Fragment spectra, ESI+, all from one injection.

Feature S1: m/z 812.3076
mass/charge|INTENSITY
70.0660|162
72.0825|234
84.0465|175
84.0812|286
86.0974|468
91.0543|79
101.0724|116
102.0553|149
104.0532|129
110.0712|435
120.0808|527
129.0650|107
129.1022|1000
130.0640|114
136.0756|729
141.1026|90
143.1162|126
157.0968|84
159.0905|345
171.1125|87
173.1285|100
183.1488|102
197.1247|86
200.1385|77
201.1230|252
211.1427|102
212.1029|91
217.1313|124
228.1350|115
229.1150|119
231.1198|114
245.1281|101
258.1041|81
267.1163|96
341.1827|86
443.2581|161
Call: Fragments with one fitting formula: 173.1285 C8H17N2O2+, 171.1125 C8H15N2O2+, 157.0968 C7H13N2O2+, 141.1026 C7H13N2O+, 136.0756 C8H10NO+, 129.1022 C6H13N2O+, 120.0808 C8H10N+, 110.0712 C5H8N3+, 102.0553 C4H8NO2+, 91.0543 C7H7+, 84.0812 C5H10N+. Eluted at 4.9 min.

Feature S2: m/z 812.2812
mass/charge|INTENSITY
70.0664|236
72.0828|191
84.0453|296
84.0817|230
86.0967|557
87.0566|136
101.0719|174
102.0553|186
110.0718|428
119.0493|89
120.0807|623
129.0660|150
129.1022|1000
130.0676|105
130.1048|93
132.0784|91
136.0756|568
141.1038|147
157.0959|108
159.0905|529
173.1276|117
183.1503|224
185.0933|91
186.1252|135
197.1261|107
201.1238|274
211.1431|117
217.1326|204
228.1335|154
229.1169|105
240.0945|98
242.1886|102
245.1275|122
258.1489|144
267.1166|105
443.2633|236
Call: Fragments with one fitting formula: 136.0756 C8H10NO+, 129.1022 C6H13N2O+, 129.0660 C5H9N2O2+, 120.0807 C8H10N+, 102.0553 C4H8NO2+, 86.0967 C5H12N+. Eluted at 4.9 min.

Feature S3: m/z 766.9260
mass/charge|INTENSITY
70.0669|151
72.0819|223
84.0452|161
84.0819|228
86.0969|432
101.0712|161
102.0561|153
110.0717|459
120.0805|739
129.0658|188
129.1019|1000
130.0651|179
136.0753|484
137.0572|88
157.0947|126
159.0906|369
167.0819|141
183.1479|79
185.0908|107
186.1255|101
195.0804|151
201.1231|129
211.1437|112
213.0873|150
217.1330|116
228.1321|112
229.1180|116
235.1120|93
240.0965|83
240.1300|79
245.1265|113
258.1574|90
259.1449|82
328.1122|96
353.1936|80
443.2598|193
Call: Fragments with one fitting formula: 167.0819 C8H11N2O2+, 136.0753 C8H10NO+, 130.0651 C9H8N+, 129.1019 C6H13N2O+, 129.0658 C5H9N2O2+, 120.0805 C8H10N+, 110.0717 C5H8N3+, 101.0712 C4H9N2O+, 86.0969 C5H12N+. Eluted at 4.9 min.

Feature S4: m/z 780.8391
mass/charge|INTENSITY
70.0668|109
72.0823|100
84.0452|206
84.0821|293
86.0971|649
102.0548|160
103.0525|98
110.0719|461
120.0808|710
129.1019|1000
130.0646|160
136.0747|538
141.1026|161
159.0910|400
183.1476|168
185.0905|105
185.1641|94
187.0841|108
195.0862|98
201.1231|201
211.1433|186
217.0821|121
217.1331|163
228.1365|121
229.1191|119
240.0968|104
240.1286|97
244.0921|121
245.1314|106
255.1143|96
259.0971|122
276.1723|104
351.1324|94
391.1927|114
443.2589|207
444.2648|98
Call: Fragments with one fitting formula: 141.1026 C7H13N2O+, 129.1019 C6H13N2O+, 120.0808 C8H10N+, 102.0548 C4H8NO2+. Eluted at 4.9 min.

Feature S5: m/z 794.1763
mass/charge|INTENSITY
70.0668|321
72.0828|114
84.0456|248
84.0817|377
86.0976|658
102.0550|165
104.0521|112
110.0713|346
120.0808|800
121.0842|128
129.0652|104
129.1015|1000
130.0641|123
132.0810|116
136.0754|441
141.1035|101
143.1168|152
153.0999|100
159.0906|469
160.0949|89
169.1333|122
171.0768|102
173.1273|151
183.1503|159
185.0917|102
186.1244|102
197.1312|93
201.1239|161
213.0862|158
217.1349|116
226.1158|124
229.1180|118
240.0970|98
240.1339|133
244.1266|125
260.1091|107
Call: Fragments with one fitting formula: 171.0768 C7H11N2O3+, 169.1333 C9H17N2O+, 136.0754 C8H10NO+, 132.0810 C9H10N+, 120.0808 C8H10N+, 110.0713 C5H8N3+, 102.0550 C4H8NO2+. Eluted at 5.1 min.

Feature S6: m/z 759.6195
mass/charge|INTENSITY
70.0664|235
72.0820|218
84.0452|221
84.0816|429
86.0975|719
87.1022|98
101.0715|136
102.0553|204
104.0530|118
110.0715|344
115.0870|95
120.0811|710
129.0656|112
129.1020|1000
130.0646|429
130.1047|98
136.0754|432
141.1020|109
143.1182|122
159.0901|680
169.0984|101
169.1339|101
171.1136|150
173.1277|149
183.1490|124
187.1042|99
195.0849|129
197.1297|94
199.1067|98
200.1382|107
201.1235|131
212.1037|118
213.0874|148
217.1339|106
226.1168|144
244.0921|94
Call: Fragments with one fitting formula: 169.1339 C9H17N2O+, 143.1182 C7H15N2O+, 141.1020 C7H13N2O+, 136.0754 C8H10NO+, 129.1020 C6H13N2O+, 129.0656 C5H9N2O2+, 120.0811 C8H10N+, 115.0870 C5H11N2O+, 110.0715 C5H8N3+, 102.0553 C4H8NO2+. Eluted at 5.1 min.

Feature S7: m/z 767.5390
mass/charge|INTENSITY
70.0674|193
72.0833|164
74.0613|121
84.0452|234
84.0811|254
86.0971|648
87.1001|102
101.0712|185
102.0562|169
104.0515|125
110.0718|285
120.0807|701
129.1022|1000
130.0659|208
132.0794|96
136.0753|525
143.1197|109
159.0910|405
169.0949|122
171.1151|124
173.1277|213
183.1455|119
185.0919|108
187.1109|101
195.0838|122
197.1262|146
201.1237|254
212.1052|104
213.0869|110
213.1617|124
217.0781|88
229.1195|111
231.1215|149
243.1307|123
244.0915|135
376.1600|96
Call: Fragments with one fitting formula: 136.0753 C8H10NO+, 129.1022 C6H13N2O+, 120.0807 C8H10N+, 101.0712 C4H9N2O+, 84.0811 C5H10N+. Eluted at 5.1 min.

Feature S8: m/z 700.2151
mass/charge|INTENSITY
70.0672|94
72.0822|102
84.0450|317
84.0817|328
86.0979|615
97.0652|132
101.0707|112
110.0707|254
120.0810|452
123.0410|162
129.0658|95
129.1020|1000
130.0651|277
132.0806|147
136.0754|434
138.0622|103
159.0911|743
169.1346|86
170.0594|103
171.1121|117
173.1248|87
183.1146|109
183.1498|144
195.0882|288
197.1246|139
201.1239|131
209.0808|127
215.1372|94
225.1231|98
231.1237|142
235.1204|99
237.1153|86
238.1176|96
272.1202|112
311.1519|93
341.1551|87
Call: Fragments with one fitting formula: 136.0754 C8H10NO+, 132.0806 C9H10N+, 130.0651 C9H8N+, 129.1020 C6H13N2O+, 129.0658 C5H9N2O2+, 120.0810 C8H10N+, 101.0707 C4H9N2O+, 97.0652 C6H9O+. Eluted at 5.1 min.

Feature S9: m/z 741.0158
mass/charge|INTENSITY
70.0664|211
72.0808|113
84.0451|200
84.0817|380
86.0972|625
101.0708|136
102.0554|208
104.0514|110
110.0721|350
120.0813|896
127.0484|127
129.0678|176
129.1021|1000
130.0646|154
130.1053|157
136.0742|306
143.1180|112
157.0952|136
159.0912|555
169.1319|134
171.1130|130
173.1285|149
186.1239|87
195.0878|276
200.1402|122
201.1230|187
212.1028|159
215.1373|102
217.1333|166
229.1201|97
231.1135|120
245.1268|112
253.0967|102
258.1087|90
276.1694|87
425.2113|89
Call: Fragments with one fitting formula: 173.1285 C8H17N2O2+, 171.1130 C8H15N2O2+, 143.1180 C7H15N2O+, 129.1021 C6H13N2O+, 120.0813 C8H10N+, 102.0554 C4H8NO2+, 101.0708 C4H9N2O+, 72.0808 C4H10N+. Eluted at 5.1 min.

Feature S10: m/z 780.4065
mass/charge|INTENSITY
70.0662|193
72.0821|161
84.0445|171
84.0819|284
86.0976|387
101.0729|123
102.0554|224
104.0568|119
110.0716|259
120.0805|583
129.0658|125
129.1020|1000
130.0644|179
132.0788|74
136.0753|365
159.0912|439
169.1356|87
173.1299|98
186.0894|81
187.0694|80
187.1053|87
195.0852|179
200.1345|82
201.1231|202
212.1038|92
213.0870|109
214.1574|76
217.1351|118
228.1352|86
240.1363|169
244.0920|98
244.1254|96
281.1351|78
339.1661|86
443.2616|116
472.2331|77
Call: Fragments with one fitting formula: 159.0912 C10H11N2+, 136.0753 C8H10NO+, 129.1020 C6H13N2O+, 129.0658 C5H9N2O2+, 120.0805 C8H10N+, 110.0716 C5H8N3+, 102.0554 C4H8NO2+, 84.0445 C4H6NO+. Eluted at 5.2 min.

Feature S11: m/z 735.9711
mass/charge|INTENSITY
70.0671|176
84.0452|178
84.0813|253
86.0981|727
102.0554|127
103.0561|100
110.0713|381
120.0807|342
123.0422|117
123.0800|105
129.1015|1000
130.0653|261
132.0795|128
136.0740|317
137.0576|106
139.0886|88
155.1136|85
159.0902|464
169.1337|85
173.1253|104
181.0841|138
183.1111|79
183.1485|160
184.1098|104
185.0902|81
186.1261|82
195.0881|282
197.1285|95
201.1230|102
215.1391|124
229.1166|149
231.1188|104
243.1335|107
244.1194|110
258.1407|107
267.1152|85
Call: Fragments with one fitting formula: 169.1337 C9H17N2O+, 130.0653 C9H8N+, 123.0800 C8H11O+, 120.0807 C8H10N+, 110.0713 C5H8N3+, 102.0554 C4H8NO2+. Eluted at 5.2 min.

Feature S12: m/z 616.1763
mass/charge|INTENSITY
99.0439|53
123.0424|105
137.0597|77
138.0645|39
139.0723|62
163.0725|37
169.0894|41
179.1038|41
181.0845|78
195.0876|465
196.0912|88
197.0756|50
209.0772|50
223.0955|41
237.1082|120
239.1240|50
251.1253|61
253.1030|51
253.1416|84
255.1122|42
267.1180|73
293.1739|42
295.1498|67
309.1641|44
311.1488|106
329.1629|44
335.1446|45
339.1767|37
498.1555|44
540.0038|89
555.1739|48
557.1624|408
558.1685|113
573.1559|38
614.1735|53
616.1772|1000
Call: Fragments with one fitting formula: 99.0439 C5H7O2+. Eluted at 5.6 min.

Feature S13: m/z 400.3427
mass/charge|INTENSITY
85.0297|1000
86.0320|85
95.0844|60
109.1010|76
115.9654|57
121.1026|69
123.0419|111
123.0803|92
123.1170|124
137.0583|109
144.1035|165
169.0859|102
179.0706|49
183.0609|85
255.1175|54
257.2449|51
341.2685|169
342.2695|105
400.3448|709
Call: Fragments with one fitting formula: 169.0859 C9H13O3+, 123.1170 C9H15+, 123.0803 C8H11O+, 109.1010 C8H13+. Eluted at 6.7 min.

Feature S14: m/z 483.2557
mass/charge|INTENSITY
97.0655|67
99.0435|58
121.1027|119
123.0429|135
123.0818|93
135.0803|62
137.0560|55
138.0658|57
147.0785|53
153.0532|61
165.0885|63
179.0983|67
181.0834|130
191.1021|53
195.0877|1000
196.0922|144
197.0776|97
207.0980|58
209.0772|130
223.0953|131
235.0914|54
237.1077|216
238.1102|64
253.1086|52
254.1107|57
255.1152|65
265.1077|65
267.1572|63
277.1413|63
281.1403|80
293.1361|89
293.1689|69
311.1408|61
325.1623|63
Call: Fragments with one fitting formula: 138.0658 C6H8N3O+, 135.0803 C9H11O+. Eluted at 6.8 min.

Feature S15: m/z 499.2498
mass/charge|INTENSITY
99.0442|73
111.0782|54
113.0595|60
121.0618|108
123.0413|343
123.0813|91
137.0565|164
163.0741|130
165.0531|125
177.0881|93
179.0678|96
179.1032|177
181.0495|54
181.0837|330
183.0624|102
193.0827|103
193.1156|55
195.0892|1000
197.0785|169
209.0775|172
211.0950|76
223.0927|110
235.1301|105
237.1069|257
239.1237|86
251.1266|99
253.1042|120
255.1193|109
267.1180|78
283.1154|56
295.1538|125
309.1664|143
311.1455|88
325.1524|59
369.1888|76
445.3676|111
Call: Tentative composition C23H40NaO10+. Confidence 0.52. Eluted at 8.7 min.
Peak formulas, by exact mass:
  99.0442 C5H7O2+
  111.0782 C5H12NaO+
  113.0595 C6H9O2+
  123.0813 C8H11O+
  165.0531 C7H10NaO3+
  177.0881 C9H14NaO2+
  181.0495 C9H9O4+
  211.0950 C9H16NaO4+
  235.1301 C12H20NaO3+
  253.1042 C11H18NaO5+
  283.1154 C12H20NaO6+
  309.1664 C15H26NaO5+
  369.1888 C17H30NaO7+

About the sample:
Species: Rattus sp.
Acquired on: maXis
Preparation in this study: C18 reversed-phase UHPLC with Bruker maXis Impact, positive polarity LC-MS/MS.
Extract: dilution 5X
Material: pelvic floor muscle
Dataset: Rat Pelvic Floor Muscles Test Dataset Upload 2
Tags: rat, pelvic floor muscles, pregnancy
Accession: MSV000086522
